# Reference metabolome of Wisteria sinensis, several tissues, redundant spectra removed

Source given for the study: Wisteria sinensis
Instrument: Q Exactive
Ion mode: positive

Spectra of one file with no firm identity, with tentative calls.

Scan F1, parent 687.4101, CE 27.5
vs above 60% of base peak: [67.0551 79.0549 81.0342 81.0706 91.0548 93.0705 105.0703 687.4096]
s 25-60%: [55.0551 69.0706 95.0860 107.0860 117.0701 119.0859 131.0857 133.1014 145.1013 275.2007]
Low-mass fragments fit 145.1013 C11H13+, 133.1014 C10H13+, 131.0857 C10H11+, 119.0859 C9H11+, 117.0701 C9H9+, 107.0860 C8H11+, 105.0703 C8H9+, 95.0860 C7H11+, 93.0705 C7H9+.

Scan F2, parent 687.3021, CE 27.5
vs above 60% of base peak: [655.2761 [C36H39N4O8+ (loss of CH4O)]]
s 25-60%: [627.2819 [C35H39N4O7+ (loss of C2H4O2)]]
m 5-25%: [67.0550 [C5H7+] 79.0549 [C6H7+] 81.0705 [C6H9+] 91.0549 [C7H7+] 93.0704 [C7H9+] 105.0705 [C8H9+] 209.1074 [C14H13N2+] 237.1389 [C16H17N2+] 238.1467 265.1340 [C17H17N2O+] 275.2010 [C18H27O2+] 325.1543 [C19H21N2O3+] 525.2496 [C31H33N4O4+] 609.2720 [C35H37N4O6+ (loss of C2H6O3)]]
w below 5%: [95.0861 [C7H11+] 119.0859 [C9H11+]]
C37H43N4O9+; most likely C37H42N4O9 as [M+H]+. No structure assigned. Class: Tetrapyrroles and derivatives.

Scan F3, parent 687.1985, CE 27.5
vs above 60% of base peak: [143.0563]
Candidate ion formulas, none certain: C27H35N4O17+ 0.14.

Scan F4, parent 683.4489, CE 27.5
vs above 60% of base peak: [683.4495 [precursor]]
m 5-25%: [333.2051]
w below 5%: [55.0551 [C4H7+] 67.0551 [C5H7+] 69.0705 [C5H9+] 79.0549 [C6H7+] 81.0704 [C6H9+] 91.0548 [C7H7+] 93.0706 [C7H9+] 95.0863 [C7H11+] 105.0707 [C8H9+] 107.0860 [C8H11+] 133.1009 [C10H13+] 243.2139 317.2112 [C20H29O3+] 373.2353 [C21H34NaO4+] 389.2285 540.0765]
C39H64NaO8+; most likely C39H64O8 as [M+Na]+. No structure assigned.

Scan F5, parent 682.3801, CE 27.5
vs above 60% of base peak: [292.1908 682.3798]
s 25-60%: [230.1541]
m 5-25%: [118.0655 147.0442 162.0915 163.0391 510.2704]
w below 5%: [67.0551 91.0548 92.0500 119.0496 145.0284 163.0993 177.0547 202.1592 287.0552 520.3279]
Candidate ion formulas, none certain: C35H56NO12+ 0.73. If C35H56NO12+: main product ions: 520.3279 C29H46NO7+, 510.2704 C26H40NO9+, 292.1908 C17H26NO3+, 287.0552 C15H11O6+, 230.1541 C15H20NO+, 202.1592 C14H20N+, 177.0547 C10H9O3+, 163.0391 C9H7O3+, 162.0915 C10H12NO+, 147.0442 C9H7O2+, 145.0284 C9H5O2+, 119.0496 C8H7O+, 91.0548 C7H7+, 67.0551 C5H7+.

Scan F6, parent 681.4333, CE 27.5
vs above 60% of base peak: [681.4335 [precursor]]
m 5-25%: [331.1884 [C18H28NaO4+]]
w below 5%: [55.0550 [C4H7+] 67.0551 [C5H7+] 69.0706 [C5H9+] 79.0550 [C6H7+] 81.0706 [C6H9+] 91.0548 [C7H7+] 93.0704 [C7H9+] 95.0861 [C7H11+] 105.0701 [C8H9+] 107.0861 [C8H11+] 109.1016 [C8H13+] 133.1014 [C10H13+] 147.1170 [C11H15+] 287.0558 [C15H11O6+] 373.2346 [C21H34NaO4+] 387.2150 [C21H32NaO5+]]
C39H62NaO8+; most likely C39H62O8 as [M+Na]+. No structure assigned.

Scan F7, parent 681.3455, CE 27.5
vs above 60% of base peak: [681.3458 [precursor]]
m 5-25%: [81.0705 [C6H9+] 453.2091 [C21H34NaO9+]]
w below 5%: [61.0293 [C2H5O2+] 67.0550 [C5H7+] 69.0343 [C4H5O+] 73.0293 [C3H5O2+] 79.0551 [C6H7+] 81.0341 [C5H5O+] 85.0291 [C4H5O2+] 91.0397 [C3H7O3+] 91.0548 [C7H7+] 93.0704 [C7H9+] 97.0291 [C5H5O2+] 105.0704 [C8H9+] 107.0861 [C8H11+] 287.0551 [C15H11O6+] 469.2049 [C21H34NaO10+]]
C33H54NaO13+; most likely C33H54O13 as [M+Na]+. No structure assigned.

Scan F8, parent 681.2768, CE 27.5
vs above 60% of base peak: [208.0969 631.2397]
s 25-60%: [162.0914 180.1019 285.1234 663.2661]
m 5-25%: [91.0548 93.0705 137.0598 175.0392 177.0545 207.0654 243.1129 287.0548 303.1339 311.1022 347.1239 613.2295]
Mass differences fit H2O to 663.2661. Low-mass fragments fit 137.0598 C8H9O2+, 93.0705 C7H9+, 91.0548 C7H7+. Candidate ion formulas, none certain: C34H41N4O11+ 0.44.

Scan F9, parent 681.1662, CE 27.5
vs above 60% of base peak: [287.0550 [C15H11O6+] 301.0706 [C16H13O6+]]
s 25-60%: [286.0472 [C15H10O6+•]]
m 5-25%: [85.0290 [C4H5O2+] 258.0523 [C14H10O5+•] 271.0602 [C15H11O5+]]
[M+H]+ of C30H32O18; a weak lead is Chrysoeriol 7-O-(6''-malonyl-apiosyl-glucoside), COc1cc(-c2cc(=O)c3c(O)cc(OC4OC(COC(=O)CC(=O)O)C(O)C(O)C4OC4OCC(O)(CO)C4O)cc3o2)ccc1O or something close to it. Class: Flavonoids.
Chance of each structure for C30H32O18 [M+H]+: Chrysoeriol 7-O-(6''-malonyl-apiosyl-glucoside), COc1cc(-c2cc(=O)c3c(O)cc(OC4OC(COC(=O)CC(=O)O)C(O)C(O)C4OC4OCC(O)(CO)C4O)cc3o2)ccc1O (0.13); something else (0.87)

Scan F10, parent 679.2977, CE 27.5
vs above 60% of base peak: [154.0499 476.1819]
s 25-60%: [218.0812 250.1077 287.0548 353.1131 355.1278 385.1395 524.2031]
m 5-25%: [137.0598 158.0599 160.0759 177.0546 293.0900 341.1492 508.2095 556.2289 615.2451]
Low-mass fragments fit 154.0499 C7H8NO3+, 137.0598 C8H9O2+. Candidate ion formulas, none certain: C35H43N4O10+ 0.10.

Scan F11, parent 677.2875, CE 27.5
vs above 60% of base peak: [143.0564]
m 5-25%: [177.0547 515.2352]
Mass differences fit C6H10O5 to 515.2352. Candidate ion formulas, none certain: C28H45N4O15+ 0.19.

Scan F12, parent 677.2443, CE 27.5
vs above 60% of base peak: [313.0706 [C17H13O6+]]
s 25-60%: [298.0473 [C16H10O6+•] 369.1335 [C21H21O6+]]
m 5-25%: [271.0601 [C15H11O5+]]
C33H41O15+; most likely C33H40O15 as [M+H]+. No structure assigned.
Chance of each structure for C33H40O15 [M+H]+: Icariin, COc1ccc(-c2oc3c(CC=C(C)C)c(OC4OC(CO)C(O)C(O)C4O)cc(O)c3c(=O)c2OC2OC(C)C(O)C(O)C2O)cc1 (0.15); COc1cc(-c2cc(=O)c3c(O)cc(OC4OC(CO)C(O)C(O)C4OC4OC(C)C(O)C(O)C4O)cc3o2)cc(CC=C(C)C)c1O (in silico) (0.05); something else (0.80)

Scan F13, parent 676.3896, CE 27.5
vs above 60% of base peak: [81.0706 [C6H9+] 269.1748 [C15H25O4+] 479.3004 [C27H43O7+]]
s 25-60%: [67.0550 [C5H7+] 79.0549 [C6H7+] 81.0342 [C5H5O+] 83.0862 [C6H11+] 91.0548 [C7H7+] 93.0705 [C7H9+] 107.0860 [C8H11+] 193.1223 [C12H17O2+] 211.1330 [C12H19O3+] 285.1698 [C15H25O5+] 461.2898]
m 5-25%: [95.0497 [C6H7O+] 121.1014 [C9H13+] 149.1326 [C11H17+] 267.1591 [C15H23O4+]]
C33H58NO13+; most likely C33H54O13 as [M+NH4]+. No structure assigned.

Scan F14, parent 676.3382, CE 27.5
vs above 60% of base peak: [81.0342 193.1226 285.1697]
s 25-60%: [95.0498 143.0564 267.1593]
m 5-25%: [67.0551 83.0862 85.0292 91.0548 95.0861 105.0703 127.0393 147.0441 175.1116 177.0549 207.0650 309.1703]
Low-mass fragments fit 127.0393 C6H7O3+, 105.0703 C8H9+, 95.0861 C7H11+, 91.0548 C7H7+.

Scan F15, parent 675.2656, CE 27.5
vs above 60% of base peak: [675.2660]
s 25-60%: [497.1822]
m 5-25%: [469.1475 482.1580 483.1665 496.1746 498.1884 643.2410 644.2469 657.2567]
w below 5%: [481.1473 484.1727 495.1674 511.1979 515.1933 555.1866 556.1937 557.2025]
Mass differences fit H2O to 657.2567, CH4O to 643.2410. Candidate ion formulas, none certain: C35H39N4O10+ 0.38.

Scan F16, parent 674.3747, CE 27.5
vs above 60% of base peak: [459.2742 477.2855 [C27H41O7+]]
s 25-60%: [67.0551 [C5H7+] 79.0550 [C6H7+] 81.0707 [C6H9+] 91.0549 [C7H7+] 93.0705 [C7H9+] 385.2379]
m 5-25%: [55.0552 [C4H7+] 81.0343 [C5H5O+] 83.0863 [C6H11+] 95.0499 [C6H7O+] 95.0862 [C7H11+] 105.0704 [C8H9+] 107.0861 [C8H11+] 109.1016 [C8H13+] 133.1013 [C10H13+] 367.2267 [C24H31O3+]]
C33H56NO13+; most likely C33H52O13 as [M+NH4]+. No structure assigned.

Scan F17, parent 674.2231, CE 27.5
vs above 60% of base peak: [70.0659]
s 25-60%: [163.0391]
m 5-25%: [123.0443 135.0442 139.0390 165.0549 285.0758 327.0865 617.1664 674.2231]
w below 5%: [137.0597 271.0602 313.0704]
Low-mass fragments fit 139.0390 C7H7O3+, 123.0443 C7H7O2+.

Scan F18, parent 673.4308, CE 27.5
vs above 60% of base peak: [291.1953 [C18H27O3+]]
s 25-60%: [67.0551 [C5H7+] 69.0707 [C5H9+] 79.0549 [C6H7+] 81.0706 [C6H9+] 93.0705 [C7H9+] 365.2323 [C21H33O5+] 655.4208 [C39H59O8+ (loss of H2O)]]
m 5-25%: [55.0551 [C4H7+] 91.0548 [C7H7+] 95.0496 [C6H7O+] 95.0861 [C7H11+] 97.1018 [C7H13+] 105.0703 [C8H9+] 107.0859 [C8H11+] 119.0858 [C9H11+] 273.1848 [C18H25O2+] 673.4300 [precursor]]
Ion formula probably C39H61O9+.

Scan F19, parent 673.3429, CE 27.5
vs above 60% of base peak: [67.0550 [C5H7+] 69.0343 [C4H5O+] 79.0549 [C6H7+] 81.0341 [C5H5O+] 81.0705 [C6H9+] 85.0290 [C4H5O2+] 91.0548 [C7H7+] 93.0704 [C7H9+] 97.0288 [C5H5O2+] 275.2004 [C18H27O2+] 349.2372 [C21H33O4+]]
s 25-60%: [61.0292 [C2H5O2+] 95.0861 [C7H11+] 105.0702 [C8H9+] 107.0858 [C8H11+] 119.0857 [C9H11+] 127.0393 [C6H7O3+] 133.1013 [C10H13+]]
Ion formula probably C33H53O14+.

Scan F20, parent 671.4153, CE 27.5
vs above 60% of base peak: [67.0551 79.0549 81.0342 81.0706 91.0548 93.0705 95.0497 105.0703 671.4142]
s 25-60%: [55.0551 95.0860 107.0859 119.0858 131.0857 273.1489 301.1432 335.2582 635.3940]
Mass differences fit 2 H2O to 635.3940. Low-mass fragments fit 131.0857 C10H11+, 119.0858 C9H11+, 107.0859 C8H11+, 105.0703 C8H9+, 95.0860 C7H11+, 95.0497 C6H7O+, 91.0548 C7H7+. Possible markers: 91.0548 (benzyl or tropylium).

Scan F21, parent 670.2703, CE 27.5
vs above 60% of base peak: [167.0704 [C9H11O3+]]
m 5-25%: [85.0290 [C4H5O2+] 193.0861 [C11H13O3+] 211.0965 [C11H15O4+]]
Ion formula probably C31H44NO15+.

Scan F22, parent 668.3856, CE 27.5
vs above 60% of base peak: [67.0551 [C5H7+] 109.1016 [C8H13+] 229.1437 [C12H21O4+] 267.1593 [C15H23O4+] 421.2588]
s 25-60%: [81.0342 [C5H5O+]]
m 5-25%: [57.0344 [C3H5O+] 79.0549 [C6H7+] 81.0706 [C6H9+] 83.0862 [C6H11+] 91.0548 [C7H7+] 95.0498 [C6H7O+] 95.0861 [C7H11+] 105.0703 [C8H9+] 119.0860 [C9H11+] 173.1174 [C9H17O3+] 193.1226 [C12H17O2+] 403.2478]
C31H58NO14+; most likely C31H54O14 as [M+NH4]+. No structure assigned.

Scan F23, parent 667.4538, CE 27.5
vs above 60% of base peak: [667.4542 [precursor]]
w below 5%: [55.0552 [C4H7+] 67.0550 [C5H7+] 69.0707 [C5H9+] 79.0550 [C6H7+] 81.0707 [C6H9+] 91.0551 [C7H7+] 93.0704 [C7H9+] 95.0862 [C7H11+] 105.0704 [C8H9+] 107.0858 [C8H11+] 119.0862 [C9H11+] 131.0860 [C10H11+] 133.1013 [C10H13+] 145.1012 [C11H13+] 317.2084 [C18H30NaO3+] 373.2339 597.3848]
C39H64NaO7+; most likely C39H64O7 as [M+Na]+. No structure assigned.
Chance of each structure for C39H64O7 [M+Na]+: DG(9D3/9D3/0:0), CCCc1oc(CCCCCCCCC(=O)OCC(CO)OC(=O)CCCCCCCCc2oc(CCC)c(C)c2C)c(C)c1C (0.41); CCCCCCc1ccc(CCCCCCCC(=O)OCC(O)COC(=O)CCCCCCCc2ccc(CCCCCC)o2)o1 (0.07); CCCc1oc(CCCCCCCCC(=O)OCC(O)COC(=O)CCCCCCCCc2oc(CCC)c(C)c2C)c(C)c1C (in silico) (0.04); something else (0.48)

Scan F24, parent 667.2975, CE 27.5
vs above 60% of base peak: [287.0550 [C15H11O6+]]
s 25-60%: [309.1235 [C18H17N2O3+] 337.1180 [C19H17N2O4+] 369.1445 [C20H21N2O5+] 510.2237 [C27H32N3O7+]]
m 5-25%: [164.0708 [C9H10NO2+] 263.1182 [C17H15N2O+] 265.1335 [C17H17N2O+] 279.1129 [C17H15N2O2+] 297.1233 [C17H17N2O3+] 310.1311 311.1386 [C18H19N2O3+] 338.1266 [C19H18N2O4+•] 339.1338 [C19H19N2O4+] 371.1594 [C20H23N2O5+] 452.2181 [C25H30N3O5+] 478.1977 [C26H28N3O6+] 635.2708 [C33H39N4O9+ (loss of CH4O)]]
C34H43N4O10+; most likely C34H42N4O10 as [M+H]+. No structure assigned.

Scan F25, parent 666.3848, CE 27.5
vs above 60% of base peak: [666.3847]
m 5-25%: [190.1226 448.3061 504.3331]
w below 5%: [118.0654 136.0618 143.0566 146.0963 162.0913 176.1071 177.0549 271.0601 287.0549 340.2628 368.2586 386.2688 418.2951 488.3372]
Mass differences fit C6H10O5 to 504.3331. Candidate ion formulas, none certain: C35H56NO11+ 0.74. If C35H56NO11+: fragments: 504.3331 C29H46NO6+, 488.3372 C29H46NO5+, 448.3061 C26H42NO5+, 418.2951 C25H40NO4+, 386.2688 C24H36NO3+, 368.2586 C24H34NO2+, 340.2628 C23H34NO+, 287.0549 C15H11O6+, 271.0601 C15H11O5+, 190.1226 C12H16NO+, 177.0549 C10H9O3+, 176.1071 C11H14NO+, 162.0913 C10H12NO+.
